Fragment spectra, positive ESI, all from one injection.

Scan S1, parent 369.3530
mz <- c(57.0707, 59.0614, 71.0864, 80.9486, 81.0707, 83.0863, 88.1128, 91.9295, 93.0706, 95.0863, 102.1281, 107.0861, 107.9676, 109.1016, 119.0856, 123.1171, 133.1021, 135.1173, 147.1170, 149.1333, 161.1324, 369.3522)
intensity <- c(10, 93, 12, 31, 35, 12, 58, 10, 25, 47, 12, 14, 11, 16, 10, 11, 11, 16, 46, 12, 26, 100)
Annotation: Tentative composition C27H45+. RT 18.3 min.

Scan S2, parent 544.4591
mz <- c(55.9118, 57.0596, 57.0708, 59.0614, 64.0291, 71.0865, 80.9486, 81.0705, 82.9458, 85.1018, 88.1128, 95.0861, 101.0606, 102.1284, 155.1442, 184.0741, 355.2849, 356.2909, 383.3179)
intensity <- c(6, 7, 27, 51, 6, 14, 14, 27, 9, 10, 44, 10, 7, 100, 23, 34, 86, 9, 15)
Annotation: By mass alone: 102.1284 C6H16N+, 88.1128 C5H14N+, 81.0705 C6H9+, 59.0614 C2H7N2+, 57.0708 C4H9+. RT 18.4 min.

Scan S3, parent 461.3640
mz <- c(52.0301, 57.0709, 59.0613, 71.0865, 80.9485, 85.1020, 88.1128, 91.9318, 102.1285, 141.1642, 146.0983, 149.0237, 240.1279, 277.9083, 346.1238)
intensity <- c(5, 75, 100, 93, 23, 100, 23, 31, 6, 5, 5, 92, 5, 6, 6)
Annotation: Tentatively CC(C)CCCCCCCCOC(=O)c1ccccc1C(=O)OCCCCCCCC(C)C or a related isomer (C29H48O4, [M+H]+). RT 18.4 min.
Candidates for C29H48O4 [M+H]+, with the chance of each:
- 0.08 CC(C)CCCCCCCCOC(=O)c1ccccc1C(=O)OCCCCCCCC(C)C
- 0.08 1-O-decyl 2-O-undecyl benzene-1,2-dicarboxylate, CCCCCCCCCCCOC(=O)c1ccccc1C(=O)OCCCCCCCCCC
- 0.05 CC(C)CCCCCCCCCCOC(=O)c1ccccc1C(=O)OCCCCCC(C)C
- 0.04 1-O-decyl 2-O-(9-methyldecyl) benzene-1,2-dicarboxylate, CCCCCCCCCCOC(=O)c1ccccc1C(=O)OCCCCCCCCC(C)C
- 0.03 2-O-(8-methylnonyl) 1-O-undecyl benzene-1,2-dicarboxylate, CCCCCCCCCCCOC(=O)c1ccccc1C(=O)OCCCCCCCC(C)C
- 0.72 not listed

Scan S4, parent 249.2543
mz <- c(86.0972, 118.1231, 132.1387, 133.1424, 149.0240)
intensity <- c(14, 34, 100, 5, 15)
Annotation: By mass alone: 132.1387 C7H18NO+, 118.1231 C6H16NO+. RT 18.4 min.

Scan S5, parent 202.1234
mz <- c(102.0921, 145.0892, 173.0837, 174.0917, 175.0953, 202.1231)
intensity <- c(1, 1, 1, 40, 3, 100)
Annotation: [M+H]+ of C13H15NO; best candidate, uncertain: 6-ethoxy-2,4-dimethylquinoline, CCOc1ccc2nc(C)cc(C)c2c1. RT 18.4 min.
Candidates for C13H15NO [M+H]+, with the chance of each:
- 0.66 6-ethoxy-2,4-dimethylquinoline, CCOc1ccc2nc(C)cc(C)c2c1
- 0.34 not listed

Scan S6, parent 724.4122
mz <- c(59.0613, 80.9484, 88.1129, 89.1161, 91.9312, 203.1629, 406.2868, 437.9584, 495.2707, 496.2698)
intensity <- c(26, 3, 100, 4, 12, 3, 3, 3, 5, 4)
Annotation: By mass alone: 88.1129 C5H14N+, 59.0613 C2H7N2+. RT 18.5 min.

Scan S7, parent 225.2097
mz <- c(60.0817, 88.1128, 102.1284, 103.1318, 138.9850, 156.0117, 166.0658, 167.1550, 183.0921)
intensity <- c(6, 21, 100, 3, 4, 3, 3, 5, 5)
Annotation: By mass alone: 102.1284 C6H16N+, 88.1128 C5H14N+, 60.0817 C3H10N+. RT 18.5 min.

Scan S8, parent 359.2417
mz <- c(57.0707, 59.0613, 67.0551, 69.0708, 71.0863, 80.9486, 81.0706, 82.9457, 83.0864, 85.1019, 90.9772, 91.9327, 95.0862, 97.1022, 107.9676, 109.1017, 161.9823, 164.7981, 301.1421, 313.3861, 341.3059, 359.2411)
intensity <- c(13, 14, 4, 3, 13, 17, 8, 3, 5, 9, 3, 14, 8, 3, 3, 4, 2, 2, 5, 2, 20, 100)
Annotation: Composition C17H36NaO6+; not identified further. This ion alone may not settle the call. RT 18.5 min.

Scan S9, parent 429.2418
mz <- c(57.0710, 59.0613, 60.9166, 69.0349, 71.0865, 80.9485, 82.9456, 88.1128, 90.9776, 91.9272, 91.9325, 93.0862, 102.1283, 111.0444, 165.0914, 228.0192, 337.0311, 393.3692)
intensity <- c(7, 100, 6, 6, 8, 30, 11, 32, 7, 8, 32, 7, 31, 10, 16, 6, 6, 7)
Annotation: By mass alone: 102.1283 C6H16N+, 88.1128 C5H14N+, 71.0865 C5H11+, 59.0613 C2H7N2+, 57.0710 C4H9+. RT 18.5 min.

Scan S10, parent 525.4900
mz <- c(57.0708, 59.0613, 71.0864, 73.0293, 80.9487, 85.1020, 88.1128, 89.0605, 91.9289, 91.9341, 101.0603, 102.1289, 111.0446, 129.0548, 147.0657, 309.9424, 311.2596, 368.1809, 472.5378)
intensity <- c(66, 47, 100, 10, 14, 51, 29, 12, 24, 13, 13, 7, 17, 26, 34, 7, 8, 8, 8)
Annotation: Tentative composition C33H65O4+. This scan alone may not settle the call. RT 18.6 min.

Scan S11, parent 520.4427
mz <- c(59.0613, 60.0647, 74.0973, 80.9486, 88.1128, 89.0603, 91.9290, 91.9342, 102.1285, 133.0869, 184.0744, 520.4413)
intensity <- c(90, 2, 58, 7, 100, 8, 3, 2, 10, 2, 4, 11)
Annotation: By mass alone: 102.1285 C6H16N+, 89.0603 C4H9O2+, 88.1128 C5H14N+, 74.0973 C4H12N+, 59.0613 C2H7N2+. RT 18.6 min.

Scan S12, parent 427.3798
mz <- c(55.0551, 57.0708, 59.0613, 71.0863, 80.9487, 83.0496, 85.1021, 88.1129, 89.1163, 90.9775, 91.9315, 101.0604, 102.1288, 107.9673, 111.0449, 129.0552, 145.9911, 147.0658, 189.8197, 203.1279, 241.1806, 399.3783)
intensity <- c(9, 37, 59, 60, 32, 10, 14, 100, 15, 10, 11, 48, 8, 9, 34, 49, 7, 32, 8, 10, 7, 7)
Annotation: C26H51O4+; most likely C26H50O4 as [M+H]+. No structure assigned. Likely class: Fatty Acyls. This scan alone may not settle the call. RT 18.6 min.

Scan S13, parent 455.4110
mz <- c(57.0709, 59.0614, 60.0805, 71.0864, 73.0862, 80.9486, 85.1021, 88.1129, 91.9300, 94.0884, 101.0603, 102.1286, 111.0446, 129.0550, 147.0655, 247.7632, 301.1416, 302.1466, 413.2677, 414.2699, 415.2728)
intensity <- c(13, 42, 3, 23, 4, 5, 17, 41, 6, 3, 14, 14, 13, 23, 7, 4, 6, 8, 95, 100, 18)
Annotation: C28H55O4+; most likely C28H54O4 as [M+H]+. No structure assigned. Some main peaks are unassigned, so the spectrum may be mixed. RT 18.6 min.

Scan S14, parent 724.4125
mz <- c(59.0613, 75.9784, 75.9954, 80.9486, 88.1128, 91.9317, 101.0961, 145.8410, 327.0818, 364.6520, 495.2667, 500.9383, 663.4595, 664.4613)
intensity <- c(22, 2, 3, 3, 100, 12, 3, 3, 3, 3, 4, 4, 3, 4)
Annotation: By mass alone: 88.1128 C5H14N+, 59.0613 C2H7N2+. RT 18.8 min.

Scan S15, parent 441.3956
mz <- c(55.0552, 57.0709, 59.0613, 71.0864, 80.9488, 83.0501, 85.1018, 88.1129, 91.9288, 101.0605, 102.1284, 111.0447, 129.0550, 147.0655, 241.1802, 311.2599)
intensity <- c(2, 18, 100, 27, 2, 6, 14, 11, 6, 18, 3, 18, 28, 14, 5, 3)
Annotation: C27H53O4+; most likely C27H52O4 as [M+H]+. No structure assigned. Likely class: Fatty Acyls. RT 18.8 min.
Candidates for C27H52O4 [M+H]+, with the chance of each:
- 0.14 CCCCCCCCCCCCCOC(=O)CCCCC(=O)OCCCCCCCC (in silico)
- 0.86 not listed

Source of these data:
Organism: Homo sapiens
Instrument: Q-Exactive
Preparation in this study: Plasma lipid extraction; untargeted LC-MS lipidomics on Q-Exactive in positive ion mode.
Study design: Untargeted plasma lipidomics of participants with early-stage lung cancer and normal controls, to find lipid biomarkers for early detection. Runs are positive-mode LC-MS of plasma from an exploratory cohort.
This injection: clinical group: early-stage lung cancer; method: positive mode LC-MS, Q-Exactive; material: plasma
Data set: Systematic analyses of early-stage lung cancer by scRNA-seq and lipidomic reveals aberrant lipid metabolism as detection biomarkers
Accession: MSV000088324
